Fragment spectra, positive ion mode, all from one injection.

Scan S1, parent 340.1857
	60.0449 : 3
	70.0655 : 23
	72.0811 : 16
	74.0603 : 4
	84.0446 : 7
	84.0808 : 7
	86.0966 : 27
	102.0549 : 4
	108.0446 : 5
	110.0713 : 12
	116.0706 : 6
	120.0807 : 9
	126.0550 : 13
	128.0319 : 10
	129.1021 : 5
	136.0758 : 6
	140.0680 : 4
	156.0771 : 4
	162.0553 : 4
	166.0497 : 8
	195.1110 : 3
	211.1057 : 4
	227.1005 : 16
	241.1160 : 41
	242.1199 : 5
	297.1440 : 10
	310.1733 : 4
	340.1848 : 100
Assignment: Ion C14H27N3NaO5+, likely [M+Na]+ of C14H27N3O5; structure open. (p = 0.70). Retention time: 108 s.
Fragment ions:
- 60.0449: C2H6NO+
- 70.0655: C4H8N+
- 72.0811: C4H10N+
- 74.0603: C3H8NO+
- 84.0446: C4H6NO+
- 84.0808: C5H10N+
- 86.0966: C5H12N+
- 102.0549: C4H8NO2+
- 108.0446: C6H6NO+
- 110.0713: C5H8N3+
- 116.0706: C5H10NO2+
- 126.0550: C6H8NO2+
- 128.0319: C3H7NNaO3+
- 129.1021: C6H13N2O+
- 136.0758: C8H10NO+
- 140.0680: C5H11NNaO2+
- 156.0771: C6H10N3O2+ (C8H17NaO3 lost)
- 162.0553: C9H8NO2+ (C5H19N2NaO3 lost)
- 166.0497: C8H8NO3+ (C6H19N2NaO2 lost)
- 195.1110: C8H16N2NaO2+ (C6H11NO3 lost)
- 211.1057: C8H16N2NaO3+ (C6H11NO2 lost)
- 227.1005: C8H16N2NaO4+ (C6H11NO lost)
- 241.1160: C9H18N2NaO4+ (C5H9NO lost)
- 310.1733: C13H25N3NaO4+ (CH2O lost)
- 340.1848: C14H27N3NaO5+ (precursor)

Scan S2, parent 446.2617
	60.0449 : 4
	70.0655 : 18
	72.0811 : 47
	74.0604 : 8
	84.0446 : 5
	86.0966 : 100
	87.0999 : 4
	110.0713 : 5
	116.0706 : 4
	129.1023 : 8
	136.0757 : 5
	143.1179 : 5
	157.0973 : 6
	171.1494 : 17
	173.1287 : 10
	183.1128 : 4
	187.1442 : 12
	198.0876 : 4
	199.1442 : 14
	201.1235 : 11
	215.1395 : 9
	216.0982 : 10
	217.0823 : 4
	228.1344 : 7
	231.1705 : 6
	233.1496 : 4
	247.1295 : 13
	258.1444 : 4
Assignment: Best ion formula, uncertain: C19H36N5O7+. This scan alone may not settle the call. (p = 0.81). Retention time: 108 s.
Fragment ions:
- 70.0655: C4H8N+
- 72.0811: C4H10N+
- 74.0604: C3H8NO+
- 84.0446: C4H6NO+
- 86.0966: C5H12N+
- 110.0713: C5H8N3+
- 129.1023: C6H13N2O+
- 136.0757: C8H10NO+
- 143.1179: C7H15N2O+
- 157.0973: C7H13N2O2+
- 171.1494: C9H19N2O+
- 173.1287: C8H17N2O2+
- 187.1442: C9H19N2O2+
- 199.1442: C10H19N2O2+
- 201.1235: C9H17N2O3+
- 215.1395: C10H19N2O3+
- 216.0982: C8H14N3O4+
- 217.0823: C8H13N2O5+
- 228.1344: C10H18N3O3+
- 231.1705: C11H23N2O3+
- 247.1295: C10H19N2O5+ (C9H17N3O2 lost)

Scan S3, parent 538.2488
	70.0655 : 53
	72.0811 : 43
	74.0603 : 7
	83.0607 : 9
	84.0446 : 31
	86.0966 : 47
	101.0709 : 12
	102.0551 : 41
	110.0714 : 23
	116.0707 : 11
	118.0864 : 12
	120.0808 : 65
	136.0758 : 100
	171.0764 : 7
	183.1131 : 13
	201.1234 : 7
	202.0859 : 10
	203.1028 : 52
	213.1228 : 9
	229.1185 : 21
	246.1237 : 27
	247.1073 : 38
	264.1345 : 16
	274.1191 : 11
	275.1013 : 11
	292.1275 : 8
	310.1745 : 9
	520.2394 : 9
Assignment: Ion C24H36N5O9+, likely [M+H]+ of C24H35N5O9; structure open. (p = 0.76). Retention time: 109 s.
Fragment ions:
- 70.0655: C4H8N+
- 72.0811: C4H10N+
- 74.0603: C3H8NO+
- 83.0607: C4H7N2+
- 84.0446: C4H6NO+
- 86.0966: C5H12N+
- 101.0709: C4H9N2O+
- 102.0551: C4H8NO2+
- 110.0714: C5H8N3+
- 116.0707: C5H10NO2+
- 118.0864: C5H12NO2+
- 136.0758: C8H10NO+
- 171.0764: C7H11N2O3+
- 183.1131: C9H15N2O2+
- 201.1234: C9H17N2O3+
- 202.0859: C12H12NO2+
- 203.1028: C8H15N2O4+
- 213.1228: C10H17N2O3+
- 229.1185: C10H17N2O4+
- 246.1237: C13H16N3O2+
- 247.1073: C13H15N2O3+
- 264.1345: C13H18N3O3+
- 274.1191: C14H16N3O3+
- 292.1275: C14H18N3O4+
- 310.1745: C15H24N3O4+
- 520.2394: C24H34N5O8+ (H2O lost)
Structure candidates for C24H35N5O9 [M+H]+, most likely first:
- CC(O)C(NC(=O)C(N)CO)C(=O)NC(Cc1ccccc1)C(=O)N1CCCC1C(=O)NC(CO)C(=O)O (in silico), p=0.11
- not listed, p=0.89

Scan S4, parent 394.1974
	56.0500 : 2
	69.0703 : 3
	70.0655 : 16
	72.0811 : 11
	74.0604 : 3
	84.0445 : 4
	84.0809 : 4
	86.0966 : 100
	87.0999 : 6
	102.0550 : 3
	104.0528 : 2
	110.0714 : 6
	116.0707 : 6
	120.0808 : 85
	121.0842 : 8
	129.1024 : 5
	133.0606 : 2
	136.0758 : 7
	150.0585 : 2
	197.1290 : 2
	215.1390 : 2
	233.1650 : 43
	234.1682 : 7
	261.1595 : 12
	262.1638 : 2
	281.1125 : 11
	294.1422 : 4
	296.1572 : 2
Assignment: Ion C19H28N3O6+, likely [M+H]+ of C19H27N3O6; structure open. (p = 0.86). Retention time: 109 s.
Fragment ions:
- 70.0655: C4H8N+
- 72.0811: C4H10N+
- 84.0809: C5H10N+
- 86.0966: C5H12N+
- 110.0714: C5H8N3+
- 116.0707: C5H10NO2+
- 129.1024: C6H13N2O+
- 136.0758: C8H10NO+
- 233.1650: C14H21N2O+ (C5H7NO5 lost)
- 261.1595: C15H21N2O2+ (C4H7NO4 lost)
- 281.1125: C13H17N2O5+ (C6H11NO lost)
Structure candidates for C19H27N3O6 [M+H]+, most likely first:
- Ile-Phe-Asp, CCC(C)C(N)C(=O)NC(Cc1ccccc1)C(=O)NC(CC(=O)O)C(=O)O, p=0.24
- Leu-Phe-Asp, CC(C)CC(N)C(=O)NC(Cc1ccccc1)C(=O)NC(CC(=O)O)C(=O)O, p=0.05
- not listed, p=0.71

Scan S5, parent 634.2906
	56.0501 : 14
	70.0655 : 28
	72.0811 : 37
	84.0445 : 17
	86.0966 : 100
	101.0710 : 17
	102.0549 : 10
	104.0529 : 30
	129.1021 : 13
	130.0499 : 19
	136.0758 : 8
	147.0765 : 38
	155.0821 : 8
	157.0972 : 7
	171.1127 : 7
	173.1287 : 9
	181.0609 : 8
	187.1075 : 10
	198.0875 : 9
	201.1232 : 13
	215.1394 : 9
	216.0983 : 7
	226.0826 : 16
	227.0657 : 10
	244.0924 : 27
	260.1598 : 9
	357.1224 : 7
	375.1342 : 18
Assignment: Small ions: 147.0765 C5H11N2O3+, 130.0499 C5H8NO3+, 102.0549 C4H8NO2+, 101.0710 C4H9N2O+, 86.0966 C5H12N+, 84.0445 C4H6NO+, 72.0811 C4H10N+, 70.0655 C4H8N+, 56.0501 C3H6N+. Often a marker: 86.0966 (leucine or isoleucine immonium), 84.0445 (glutamate or glutamine fragment), 70.0655 (proline immonium); isomers are possible. Retention time: 109 s.

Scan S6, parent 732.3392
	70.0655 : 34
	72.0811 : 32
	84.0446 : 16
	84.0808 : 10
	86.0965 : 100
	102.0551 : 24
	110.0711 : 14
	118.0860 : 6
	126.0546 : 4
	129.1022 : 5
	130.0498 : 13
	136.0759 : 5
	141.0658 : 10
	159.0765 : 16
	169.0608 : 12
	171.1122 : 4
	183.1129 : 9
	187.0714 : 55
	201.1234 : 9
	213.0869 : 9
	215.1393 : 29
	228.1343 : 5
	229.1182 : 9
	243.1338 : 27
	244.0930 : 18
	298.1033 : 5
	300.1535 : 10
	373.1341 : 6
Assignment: Small ions: 159.0765 C6H11N2O3+, 141.0658 C6H9N2O2+, 130.0498 C5H8NO3+, 118.0860 C5H12NO2+, 110.0711 C5H8N3+, 102.0551 C4H8NO2+, 86.0965 C5H12N+, 84.0808 C5H10N+, 84.0446 C4H6NO+, 72.0811 C4H10N+, 70.0655 C4H8N+. Often a marker: 86.0965 (leucine or isoleucine immonium), 84.0446 (glutamate or glutamine fragment), 70.0655 (proline immonium); isomers are possible. Retention time: 109 s.

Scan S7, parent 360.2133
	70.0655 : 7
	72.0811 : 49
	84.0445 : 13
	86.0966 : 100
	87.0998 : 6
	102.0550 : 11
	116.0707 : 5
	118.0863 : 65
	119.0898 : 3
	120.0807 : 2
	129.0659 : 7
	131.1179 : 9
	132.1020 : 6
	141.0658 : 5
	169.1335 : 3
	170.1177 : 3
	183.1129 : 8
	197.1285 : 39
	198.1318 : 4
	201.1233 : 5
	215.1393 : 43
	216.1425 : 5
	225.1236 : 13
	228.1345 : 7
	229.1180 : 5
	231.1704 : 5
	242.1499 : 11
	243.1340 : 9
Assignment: [M+H]+ of C16H29N3O6; a weak lead is Glu-Ile-Val, CCC(C)C(NC(=O)C(N)CCC(=O)O)C(=O)NC(C(=O)O)C(C)C or something close to it. Likely class: Polypeptides. (p = 0.51). Retention time: 109 s.
Fragment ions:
- 70.0655: C4H8N+
- 72.0811: C4H10N+
- 84.0445: C4H6NO+
- 86.0966: C5H12N+
- 102.0550: C4H8NO2+
- 116.0707: C5H10NO2+
- 118.0863: C5H12NO2+
- 129.0659: C5H9N2O2+
- 131.1179: C6H15N2O+
- 132.1020: C6H14NO2+
- 141.0658: C6H9N2O2+
- 183.1129: C9H15N2O2+ (C7H15NO4 lost)
- 197.1285: C10H17N2O2+ (C6H13NO4 lost)
- 201.1233: C9H17N2O3+ (C7H13NO3 lost)
- 215.1393: C10H19N2O3+ (C6H11NO3 lost)
- 225.1236: C11H17N2O3+ (C5H13NO3 lost)
- 228.1345: C10H18N3O3+ (C6H12O3 lost)
- 229.1180: C10H17N2O4+ (C6H13NO2 lost)
- 231.1704: C11H23N2O3+ (C5H7NO3 lost)
- 242.1499: C11H20N3O3+ (C5H10O3 lost)
- 243.1340: C11H19N2O4+ (C5H11NO2 lost)
Structure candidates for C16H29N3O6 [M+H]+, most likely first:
- Glu-Ile-Val, CCC(C)C(NC(=O)C(N)CCC(=O)O)C(=O)NC(C(=O)O)C(C)C, p=0.34
- Glu-Leu-Val, CC(C)CC(NC(=O)C(N)CCC(=O)O)C(=O)NC(C(=O)O)C(C)C, p=0.09
- not listed, p=0.57

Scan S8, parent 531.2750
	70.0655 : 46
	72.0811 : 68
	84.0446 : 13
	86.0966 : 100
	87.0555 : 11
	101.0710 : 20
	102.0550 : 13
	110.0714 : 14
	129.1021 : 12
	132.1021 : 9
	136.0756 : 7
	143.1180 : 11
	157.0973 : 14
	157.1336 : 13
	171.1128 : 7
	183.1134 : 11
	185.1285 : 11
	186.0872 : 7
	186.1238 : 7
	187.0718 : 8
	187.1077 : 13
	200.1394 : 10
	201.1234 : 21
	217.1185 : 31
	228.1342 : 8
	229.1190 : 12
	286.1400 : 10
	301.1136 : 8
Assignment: Best ion formula, uncertain: C22H39N6O9+. This scan alone may not settle the call. (p = 0.73). Retention time: 110 s.
Fragment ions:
- 70.0655: C4H8N+
- 72.0811: C4H10N+
- 84.0446: C4H6NO+
- 86.0966: C5H12N+
- 87.0555: C3H7N2O+
- 101.0710: C4H9N2O+
- 102.0550: C4H8NO2+
- 110.0714: C5H8N3+
- 129.1021: C6H13N2O+
- 132.1021: C6H14NO2+
- 136.0756: C8H10NO+
- 143.1180: C7H15N2O+
- 157.0973: C7H13N2O2+
- 157.1336: C8H17N2O+
- 171.1128: C8H15N2O2+
- 183.1134: C9H15N2O2+
- 185.1285: C9H17N2O2+
- 186.0872: C7H12N3O3+
- 186.1238: C8H16N3O2+
- 187.1077: C8H15N2O3+
- 200.1394: C9H18N3O2+
- 201.1234: C9H17N2O3+
- 228.1342: C10H18N3O3+
- 286.1400: C12H20N3O5+
- 301.1136: C11H17N4O6+

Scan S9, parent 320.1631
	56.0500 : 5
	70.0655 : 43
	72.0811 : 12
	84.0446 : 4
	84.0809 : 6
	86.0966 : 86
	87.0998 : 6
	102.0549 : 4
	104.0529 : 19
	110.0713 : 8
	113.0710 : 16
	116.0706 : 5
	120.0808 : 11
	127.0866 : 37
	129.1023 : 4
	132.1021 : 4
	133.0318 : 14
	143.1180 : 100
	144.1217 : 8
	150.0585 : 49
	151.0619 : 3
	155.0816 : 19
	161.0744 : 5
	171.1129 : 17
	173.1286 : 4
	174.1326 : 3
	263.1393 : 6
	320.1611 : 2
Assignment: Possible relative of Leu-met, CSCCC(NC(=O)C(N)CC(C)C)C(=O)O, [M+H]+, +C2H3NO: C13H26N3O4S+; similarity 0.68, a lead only. Candidate ion formulas, none certain: C13H26N3O4S+ (91% of fragment height). Small ions: 143.1180 C7H15N2O+, 113.0710 C5H9N2O+, 86.0966 C5H12N+, 84.0809 C5H10N+, 72.0811 C4H10N+, 70.0655 C4H8N+, 56.0500 C3H6N+. Often a marker: 86.0966 (leucine or isoleucine immonium), 70.0655 (proline immonium); isomers are possible. Retention time: 111 s.

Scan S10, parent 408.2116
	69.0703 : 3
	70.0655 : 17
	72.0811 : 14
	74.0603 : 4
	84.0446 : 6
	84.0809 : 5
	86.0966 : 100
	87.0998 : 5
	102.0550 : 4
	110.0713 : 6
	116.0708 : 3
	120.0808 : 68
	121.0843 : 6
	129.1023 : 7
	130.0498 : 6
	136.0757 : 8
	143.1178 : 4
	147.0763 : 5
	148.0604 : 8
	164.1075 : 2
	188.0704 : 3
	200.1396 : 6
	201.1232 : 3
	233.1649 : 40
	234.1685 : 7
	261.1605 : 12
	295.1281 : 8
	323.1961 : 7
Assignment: [M+H]+ of C20H29N3O6; a weak lead is Leu-Phe-Glu, CC(C)CC(N)C(=O)NC(Cc1ccccc1)C(=O)NC(CCC(=O)O)C(=O)O or something close to it. Likely class: Polypeptides. (p = 0.52). Retention time: 112 s.
Fragment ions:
- 70.0655: C4H8N+
- 72.0811: C4H10N+
- 84.0446: C4H6NO+
- 84.0809: C5H10N+
- 86.0966: C5H12N+
- 102.0550: C4H8NO2+
- 110.0713: C5H8N3+
- 129.1023: C6H13N2O+
- 130.0498: C5H8NO3+
- 136.0757: C8H10NO+
- 143.1178: C7H15N2O+
- 147.0763: C5H11N2O3+
- 148.0604: C5H10NO4+
- 200.1396: C9H18N3O2+
- 233.1649: C14H21N2O+ (C6H9NO5 lost)
- 261.1605: C15H21N2O2+ (C5H9NO4 lost)
- 295.1281: C14H19N2O5+ (C6H11NO lost)
- 323.1961: C17H27N2O4+ (C3H3NO2 lost)
Structure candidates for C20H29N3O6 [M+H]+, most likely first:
- Ile-Phe-Glu, CCC(C)C(N)C(=O)NC(Cc1ccccc1)C(=O)NC(CCC(=O)O)C(=O)O, p=0.17
- Leu-Phe-Glu, CC(C)CC(N)C(=O)NC(Cc1ccccc1)C(=O)NC(CCC(=O)O)C(=O)O, p=0.12
- not listed, p=0.71

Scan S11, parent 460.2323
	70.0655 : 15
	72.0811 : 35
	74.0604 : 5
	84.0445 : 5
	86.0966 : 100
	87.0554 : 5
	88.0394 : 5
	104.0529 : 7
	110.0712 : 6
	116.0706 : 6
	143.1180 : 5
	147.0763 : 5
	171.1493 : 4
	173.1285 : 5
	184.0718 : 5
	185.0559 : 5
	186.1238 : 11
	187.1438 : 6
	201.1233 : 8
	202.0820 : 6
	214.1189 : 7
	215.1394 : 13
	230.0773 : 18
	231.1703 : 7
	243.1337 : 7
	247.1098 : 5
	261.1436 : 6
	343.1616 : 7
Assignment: Small ions: 116.0706 C5H10NO2+, 88.0394 C3H6NO2+, 86.0966 C5H12N+, 84.0445 C4H6NO+, 72.0811 C4H10N+, 70.0655 C4H8N+. Often a marker: 70.0655 (proline immonium); isomers are possible. Retention time: 112 s.

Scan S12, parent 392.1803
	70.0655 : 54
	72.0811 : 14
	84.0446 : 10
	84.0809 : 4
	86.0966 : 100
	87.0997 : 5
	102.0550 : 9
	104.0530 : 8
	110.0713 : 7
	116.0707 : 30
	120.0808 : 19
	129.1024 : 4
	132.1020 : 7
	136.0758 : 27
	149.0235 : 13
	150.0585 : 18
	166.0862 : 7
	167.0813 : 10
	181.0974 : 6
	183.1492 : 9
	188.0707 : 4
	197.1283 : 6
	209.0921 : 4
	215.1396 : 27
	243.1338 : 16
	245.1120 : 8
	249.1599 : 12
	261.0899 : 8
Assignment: Best ion formula, uncertain: C19H26N3O6+. This ion alone may not settle the call. (p = 0.64). Retention time: 113 s.
Fragment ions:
- 70.0655: C4H8N+
- 72.0811: C4H10N+
- 84.0446: C4H6NO+
- 84.0809: C5H10N+
- 86.0966: C5H12N+
- 102.0550: C4H8NO2+
- 110.0713: C5H8N3+
- 116.0707: C5H10NO2+
- 129.1024: C6H13N2O+
- 132.1020: C6H14NO2+
- 136.0758: C8H10NO+
- 149.0235: C8H5O3+
- 166.0862: C9H12NO2+
- 167.0813: C8H11N2O2+
- 181.0974: C9H13N2O2+
- 183.1492: C10H19N2O+
- 188.0707: C11H10NO2+
- 197.1283: C10H17N2O2+ (C9H9NO4 lost)
- 209.0921: C10H13N2O3+ (C9H13NO3 lost)
- 215.1396: C10H19N2O3+ (C9H7NO3 lost)
- 243.1338: C11H19N2O4+ (C8H7NO2 lost)
- 245.1120: C10H17N2O5+ (C9H9NO lost)
- 249.1599: C14H21N2O2+ (C5H5NO4 lost)
- 261.0899: C18H13O2+ (CH13N3O4 lost)

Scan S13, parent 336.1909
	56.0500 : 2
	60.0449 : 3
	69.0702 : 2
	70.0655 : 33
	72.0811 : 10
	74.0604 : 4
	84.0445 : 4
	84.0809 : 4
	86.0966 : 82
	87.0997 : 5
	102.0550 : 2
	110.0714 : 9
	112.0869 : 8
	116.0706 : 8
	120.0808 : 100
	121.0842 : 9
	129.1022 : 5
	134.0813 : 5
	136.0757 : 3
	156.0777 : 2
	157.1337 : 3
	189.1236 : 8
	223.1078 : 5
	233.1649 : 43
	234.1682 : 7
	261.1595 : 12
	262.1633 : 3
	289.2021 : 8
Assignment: [M+H]+ of C17H25N3O4; a weak lead is Leu-Phe-Gly, CC(C)CC(N)C(=O)NC(Cc1ccccc1)C(=O)NCC(=O)O or something close to it. Likely class: Polypeptides. (p = 0.52). Retention time: 113 s.
Fragment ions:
- 70.0655: C4H8N+
- 72.0811: C4H10N+
- 84.0445: C4H6NO+
- 84.0809: C5H10N+
- 86.0966: C5H12N+
- 110.0714: C5H8N3+
- 112.0869: C5H10N3+
- 116.0706: C5H10NO2+
- 129.1022: C6H13N2O+
- 134.0813: C5H12NO3+
- 189.1236: C8H17N2O3+ (C9H9NO lost)
- 223.1078: C11H15N2O3+ (C6H11NO lost)
- 233.1649: C14H21N2O+ (C3H5NO3 lost)
- 261.1595: C15H21N2O2+ (C2H5NO2 lost)
Structure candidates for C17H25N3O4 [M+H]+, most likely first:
- Leu-Phe-Gly, CC(C)CC(N)C(=O)NC(Cc1ccccc1)C(=O)NCC(=O)O, p=0.38
- Ile-Phe-Gly, CCC(C)C(N)C(=O)NC(Cc1ccccc1)C(=O)NCC(=O)O, p=0.07
- not listed, p=0.55

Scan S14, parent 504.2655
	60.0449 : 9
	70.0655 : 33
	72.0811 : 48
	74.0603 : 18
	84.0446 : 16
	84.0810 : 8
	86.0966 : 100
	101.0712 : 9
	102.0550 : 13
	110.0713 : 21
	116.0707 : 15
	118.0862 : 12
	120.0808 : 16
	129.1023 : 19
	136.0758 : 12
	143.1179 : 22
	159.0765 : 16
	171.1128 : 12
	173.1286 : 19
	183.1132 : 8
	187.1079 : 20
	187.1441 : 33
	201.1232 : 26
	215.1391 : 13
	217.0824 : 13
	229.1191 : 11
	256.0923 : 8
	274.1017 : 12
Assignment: Best ion formula, uncertain: C21H38N5O9+. This spectrum alone may not be enough to confirm it. (p = 0.65). Retention time: 113 s.
Fragment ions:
- 60.0449: C2H6NO+
- 70.0655: C4H8N+
- 72.0811: C4H10N+
- 74.0603: C3H8NO+
- 84.0446: C4H6NO+
- 84.0810: C5H10N+
- 86.0966: C5H12N+
- 101.0712: C4H9N2O+
- 102.0550: C4H8NO2+
- 110.0713: C5H8N3+
- 116.0707: C5H10NO2+
- 118.0862: C5H12NO2+
- 129.1023: C6H13N2O+
- 136.0758: C8H10NO+
- 143.1179: C7H15N2O+
- 159.0765: C6H11N2O3+
- 171.1128: C8H15N2O2+
- 173.1286: C8H17N2O2+
- 183.1132: C9H15N2O2+
- 187.1079: C8H15N2O3+
- 187.1441: C9H19N2O2+
- 201.1232: C9H17N2O3+
- 215.1391: C10H19N2O3+
- 217.0824: C8H13N2O5+
- 229.1191: C10H17N2O4+
- 256.0923: C10H14N3O5+
- 274.1017: C10H16N3O6+

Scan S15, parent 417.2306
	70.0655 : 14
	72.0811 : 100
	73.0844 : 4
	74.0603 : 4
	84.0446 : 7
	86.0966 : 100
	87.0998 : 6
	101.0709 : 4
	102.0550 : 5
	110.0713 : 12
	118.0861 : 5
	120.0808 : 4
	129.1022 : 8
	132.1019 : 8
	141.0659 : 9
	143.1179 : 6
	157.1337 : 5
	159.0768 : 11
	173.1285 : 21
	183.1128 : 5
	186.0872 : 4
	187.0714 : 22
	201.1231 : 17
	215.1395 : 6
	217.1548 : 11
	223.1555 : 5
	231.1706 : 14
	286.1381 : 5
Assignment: Small ions: 157.1337 C8H17N2O+, 141.0659 C6H9N2O2+, 118.0861 C5H12NO2+, 102.0550 C4H8NO2+, 86.0966 C5H12N+, 84.0446 C4H6NO+, 72.0811 C4H10N+, 70.0655 C4H8N+. Often a marker: 86.0966 (leucine or isoleucine immonium); isomers are possible. Retention time: 113 s.

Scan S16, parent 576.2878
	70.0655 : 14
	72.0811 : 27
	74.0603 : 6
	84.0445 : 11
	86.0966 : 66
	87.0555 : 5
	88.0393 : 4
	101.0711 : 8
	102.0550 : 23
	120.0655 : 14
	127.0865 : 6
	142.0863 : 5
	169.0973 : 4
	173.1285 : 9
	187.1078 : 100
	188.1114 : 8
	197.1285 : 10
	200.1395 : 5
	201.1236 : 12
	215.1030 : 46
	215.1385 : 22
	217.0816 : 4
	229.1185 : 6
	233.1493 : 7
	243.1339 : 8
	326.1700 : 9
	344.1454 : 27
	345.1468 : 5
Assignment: Ion C24H42N5O11+, likely [M+H]+ of C24H41N5O11; structure open. (p = 0.86). Retention time: 114 s.
Fragment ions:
- 70.0655: C4H8N+
- 72.0811: C4H10N+
- 74.0603: C3H8NO+
- 84.0445: C4H6NO+
- 86.0966: C5H12N+
- 87.0555: C3H7N2O+
- 88.0393: C3H6NO2+
- 101.0711: C4H9N2O+
- 102.0550: C4H8NO2+
- 127.0865: C6H11N2O+
- 142.0863: C7H12NO2+
- 169.0973: C8H13N2O2+
- 173.1285: C8H17N2O2+
- 187.1078: C8H15N2O3+
- 197.1285: C10H17N2O2+
- 200.1395: C9H18N3O2+
- 201.1236: C9H17N2O3+
- 215.1030: C9H15N2O4+
- 215.1385: C10H19N2O3+
- 217.0816: C8H13N2O5+
- 229.1185: C10H17N2O4+
- 233.1493: C10H21N2O4+
- 243.1339: C11H19N2O4+
- 326.1700: C15H24N3O5+
- 344.1454: C14H22N3O7+
Structure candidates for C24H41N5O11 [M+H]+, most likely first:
- CC(C)CC(NC(=O)C(CCC(=O)O)NC(=O)C(NC(=O)C(N)CC(=O)O)C(C)C)C(=O)NC(C(=O)O)C(C)O (in silico), p=0.11
- not listed, p=0.89

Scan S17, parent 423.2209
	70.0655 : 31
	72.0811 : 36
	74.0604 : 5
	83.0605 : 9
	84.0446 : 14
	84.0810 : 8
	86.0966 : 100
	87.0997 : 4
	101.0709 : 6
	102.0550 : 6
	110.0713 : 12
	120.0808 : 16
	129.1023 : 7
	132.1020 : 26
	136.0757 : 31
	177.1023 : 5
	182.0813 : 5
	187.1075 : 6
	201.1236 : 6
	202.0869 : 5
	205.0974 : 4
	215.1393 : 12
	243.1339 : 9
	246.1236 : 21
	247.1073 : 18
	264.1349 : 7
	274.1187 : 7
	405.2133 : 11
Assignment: [M+H]+ of C20H30N4O6; a weak lead is Gln-Leu-Tyr, CC(C)CC(NC(=O)C(N)CCC(N)=O)C(=O)NC(Cc1ccc(O)cc1)C(=O)O or something close to it. (p = 0.52). Retention time: 114 s.
Fragment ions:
- 70.0655: C4H8N+
- 72.0811: C4H10N+
- 74.0604: C3H8NO+
- 83.0605: C4H7N2+
- 84.0446: C4H6NO+
- 84.0810: C5H10N+
- 86.0966: C5H12N+
- 101.0709: C4H9N2O+
- 102.0550: C4H8NO2+
- 110.0713: C5H8N3+
- 129.1023: C6H13N2O+
- 132.1020: C6H14NO2+
- 136.0757: C8H10NO+
- 177.1023: C10H13N2O+
- 182.0813: C9H12NO3+
- 187.1075: C8H15N2O3+
- 201.1236: C9H17N2O3+
- 202.0869: C12H12NO2+
- 205.0974: C11H13N2O2+
- 215.1393: C10H19N2O3+
- 243.1339: C11H19N2O4+ (C9H12N2O2 lost)
- 246.1236: C13H16N3O2+ (C7H15NO4 lost)
- 247.1073: C13H15N2O3+ (C7H16N2O3 lost)
- 264.1349: C13H18N3O3+ (C7H13NO3 lost)
- 274.1187: C14H16N3O3+ (C6H15NO3 lost)
- 405.2133: C20H29N4O5+ (H2O lost)

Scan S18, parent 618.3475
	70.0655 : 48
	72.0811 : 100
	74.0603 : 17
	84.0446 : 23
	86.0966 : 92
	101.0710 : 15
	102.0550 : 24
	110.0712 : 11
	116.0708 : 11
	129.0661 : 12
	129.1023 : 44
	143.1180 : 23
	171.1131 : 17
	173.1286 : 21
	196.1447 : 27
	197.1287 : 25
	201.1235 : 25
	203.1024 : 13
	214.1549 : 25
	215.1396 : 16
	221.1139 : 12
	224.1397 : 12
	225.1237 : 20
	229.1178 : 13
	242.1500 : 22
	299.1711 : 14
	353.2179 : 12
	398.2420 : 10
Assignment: Small ions: 116.0708 C5H10NO2+, 102.0550 C4H8NO2+, 101.0710 C4H9N2O+, 86.0966 C5H12N+, 84.0446 C4H6NO+, 74.0603 C3H8NO+, 72.0811 C4H10N+, 70.0655 C4H8N+. Often a marker: 86.0966 (leucine or isoleucine immonium), 84.0446 (glutamate or glutamine fragment), 70.0655 (proline immonium); isomers are possible. Retention time: 115 s.

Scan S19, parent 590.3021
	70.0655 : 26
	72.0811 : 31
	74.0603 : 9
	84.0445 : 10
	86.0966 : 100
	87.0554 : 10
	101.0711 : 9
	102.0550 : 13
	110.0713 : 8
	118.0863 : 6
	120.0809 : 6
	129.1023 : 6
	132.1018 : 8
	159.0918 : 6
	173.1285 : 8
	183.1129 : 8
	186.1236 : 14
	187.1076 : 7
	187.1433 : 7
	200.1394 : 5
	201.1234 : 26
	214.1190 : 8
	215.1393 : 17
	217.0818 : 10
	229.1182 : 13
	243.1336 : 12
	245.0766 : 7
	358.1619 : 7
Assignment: Small ions: 159.0918 C10H11N2+, 118.0863 C5H12NO2+, 102.0550 C4H8NO2+, 101.0711 C4H9N2O+, 87.0554 C3H7N2O+, 86.0966 C5H12N+, 84.0445 C4H6NO+, 74.0603 C3H8NO+, 72.0811 C4H10N+, 70.0655 C4H8N+. Often a marker: 86.0966 (leucine or isoleucine immonium), 70.0655 (proline immonium); isomers are possible. Retention time: 115 s.

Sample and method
Source: Mus musculus
Instrument: Q Exactive
Preparation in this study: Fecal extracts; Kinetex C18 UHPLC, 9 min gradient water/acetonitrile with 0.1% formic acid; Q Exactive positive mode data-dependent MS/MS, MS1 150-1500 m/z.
Method: C18 UHPLC, Q Exactive, positive mode
Material: feces
Strain: C57BL/6N
Dataset: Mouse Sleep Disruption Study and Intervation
